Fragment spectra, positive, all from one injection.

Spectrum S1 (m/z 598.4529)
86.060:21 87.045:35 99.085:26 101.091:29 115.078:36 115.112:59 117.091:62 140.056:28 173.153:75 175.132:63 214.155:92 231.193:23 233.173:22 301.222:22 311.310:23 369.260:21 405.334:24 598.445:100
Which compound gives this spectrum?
Best ion formula, uncertain: C30H64NO10+. This scan alone may not settle the call. Observed at 8.7 min.

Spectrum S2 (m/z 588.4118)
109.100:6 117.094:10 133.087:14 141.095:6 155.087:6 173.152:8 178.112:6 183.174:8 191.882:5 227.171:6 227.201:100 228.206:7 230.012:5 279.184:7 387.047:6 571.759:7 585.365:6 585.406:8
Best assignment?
Best ion formula, uncertain: C31H58NO9+. This scan alone may not settle the call. Confidence 0.71. Observed at 8.6 min.
Peak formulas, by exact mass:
  m/z 109.100 C8H13+
  m/z 183.174 C12H23O+
  m/z 227.201 C14H27O2+

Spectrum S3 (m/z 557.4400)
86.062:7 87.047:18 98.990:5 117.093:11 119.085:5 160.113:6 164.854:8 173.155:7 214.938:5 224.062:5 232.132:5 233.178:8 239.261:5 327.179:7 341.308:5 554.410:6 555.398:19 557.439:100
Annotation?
Best ion formula, uncertain: C30H62NaO7+. Another ion of the same compound would help confirm this. Observed at 8.5 min.

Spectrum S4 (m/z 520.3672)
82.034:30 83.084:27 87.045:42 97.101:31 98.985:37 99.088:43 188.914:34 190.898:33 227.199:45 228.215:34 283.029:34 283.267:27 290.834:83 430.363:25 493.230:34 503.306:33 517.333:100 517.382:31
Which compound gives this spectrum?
Low-mass fragments fit 97.101 C7H13+, 87.045 C4H7O2+. Observed at 8.8 min.

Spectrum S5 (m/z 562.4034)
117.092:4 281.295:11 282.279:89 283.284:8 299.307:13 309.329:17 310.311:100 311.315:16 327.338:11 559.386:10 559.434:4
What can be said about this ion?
Best ion formula, uncertain: C33H57NO4P+. Confidence 0.52. Observed at 8.9 min.
Candidates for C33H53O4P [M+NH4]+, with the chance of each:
  bis(2,4-ditert-butylphenyl) pentyl phosphate, CCCCCOP(=O)(Oc1ccc(C(C)(C)C)cc1C(C)(C)C)Oc1ccc(C(C)(C)C)cc1C(C)(C)C: 0.12
  something else: 0.88
Peak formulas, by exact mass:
  m/z 282.279 C18H36NO+
  m/z 310.311 C20H40NO+

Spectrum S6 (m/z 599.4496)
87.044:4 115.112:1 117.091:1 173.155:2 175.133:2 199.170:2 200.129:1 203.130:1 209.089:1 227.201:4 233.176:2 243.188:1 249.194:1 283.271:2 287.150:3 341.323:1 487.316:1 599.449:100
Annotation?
Best ion formula, uncertain: C32H64NaO8+. Another ion of the same compound would help confirm this. Observed at 8.7 min.

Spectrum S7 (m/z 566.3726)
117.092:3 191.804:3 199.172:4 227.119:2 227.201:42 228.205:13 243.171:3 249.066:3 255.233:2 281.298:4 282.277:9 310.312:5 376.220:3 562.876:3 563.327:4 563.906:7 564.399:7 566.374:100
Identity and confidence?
Low-mass fragments fit 117.092 C6H13O2+. Observed at 8.7 min.

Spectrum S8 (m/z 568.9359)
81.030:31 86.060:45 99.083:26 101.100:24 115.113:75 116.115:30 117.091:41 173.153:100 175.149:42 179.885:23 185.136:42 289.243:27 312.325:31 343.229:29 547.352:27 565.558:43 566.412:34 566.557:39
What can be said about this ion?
Low-mass fragments fit 117.091 C6H13O2+, 86.060 C4H8NO+. Observed at 8.5 min.

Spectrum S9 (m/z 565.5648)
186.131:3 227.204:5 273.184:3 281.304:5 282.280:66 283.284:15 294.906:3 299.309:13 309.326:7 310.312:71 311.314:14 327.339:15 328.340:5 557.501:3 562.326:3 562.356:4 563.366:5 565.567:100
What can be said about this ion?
Best ion formula, uncertain: C36H73N2O2+. Confidence 0.58. Observed at 8.9 min.
Candidates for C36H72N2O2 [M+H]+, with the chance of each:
  N-[2-(hexadecanoylamino)ethyl]octadecanamide, CCCCCCCCCCCCCCCCCC(=O)NCCNC(=O)CCCCCCCCCCCCCCC: 0.14
  N-[4-(hexadecanoylamino)butyl]hexadecanamide, CCCCCCCCCCCCCCCC(=O)NCCCCNC(=O)CCCCCCCCCCCCCCC: 0.11
  something else: 0.75
Peak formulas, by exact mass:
  m/z 282.280 C18H36NO+
  m/z 309.326 C20H41N2+
  m/z 310.312 C20H40NO+
  m/z 565.567 C36H73N2O2+ precursor

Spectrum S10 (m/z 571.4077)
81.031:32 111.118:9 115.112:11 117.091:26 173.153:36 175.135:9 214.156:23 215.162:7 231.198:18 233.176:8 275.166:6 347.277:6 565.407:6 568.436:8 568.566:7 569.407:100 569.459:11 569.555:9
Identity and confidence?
Low-mass fragments fit 117.091 C6H13O2+, 115.112 C7H15O+. Observed at 8.5 min.

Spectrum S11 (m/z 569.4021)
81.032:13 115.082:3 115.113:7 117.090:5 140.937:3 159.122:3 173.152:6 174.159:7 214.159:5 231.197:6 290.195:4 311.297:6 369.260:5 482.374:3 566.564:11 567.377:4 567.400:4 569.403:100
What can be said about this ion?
Best ion formula, uncertain: C30H58NaO8+. This scan alone may not settle the call. Observed at 8.5 min.

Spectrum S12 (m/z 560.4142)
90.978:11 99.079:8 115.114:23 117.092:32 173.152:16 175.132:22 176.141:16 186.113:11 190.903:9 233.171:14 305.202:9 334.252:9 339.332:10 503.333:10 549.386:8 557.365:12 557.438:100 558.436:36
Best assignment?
Low-mass fragments fit 117.092 C6H13O2+. Observed at 8.5 min.

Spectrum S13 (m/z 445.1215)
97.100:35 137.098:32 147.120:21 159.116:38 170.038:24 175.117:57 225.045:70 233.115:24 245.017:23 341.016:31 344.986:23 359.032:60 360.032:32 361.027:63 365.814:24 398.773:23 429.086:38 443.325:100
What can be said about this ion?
Low-mass fragments fit 159.116 C12H15+, 97.100 C7H13+. Observed at 8.6 min.

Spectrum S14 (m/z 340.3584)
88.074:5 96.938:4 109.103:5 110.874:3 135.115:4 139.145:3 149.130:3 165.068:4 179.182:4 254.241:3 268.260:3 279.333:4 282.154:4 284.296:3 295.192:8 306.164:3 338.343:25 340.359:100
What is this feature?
Composition C22H46NO+; not identified further. This scan alone may not settle the call. Observed at 8.6 min.

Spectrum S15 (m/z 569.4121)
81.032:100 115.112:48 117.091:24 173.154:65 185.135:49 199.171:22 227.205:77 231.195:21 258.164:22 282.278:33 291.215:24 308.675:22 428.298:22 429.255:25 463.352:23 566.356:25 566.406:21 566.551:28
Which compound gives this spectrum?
Low-mass fragments fit 173.154 C10H21O2+, 115.112 C7H15O+. Observed at 8.5 min.

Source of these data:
Species: Homo sapiens
Acquired on: maXis impact HD
Sample: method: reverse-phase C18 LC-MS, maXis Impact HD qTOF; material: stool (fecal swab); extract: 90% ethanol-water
Title: American Gut Phase 1 - Metabolomics
Keywords: human, stool, fecal, metabolome
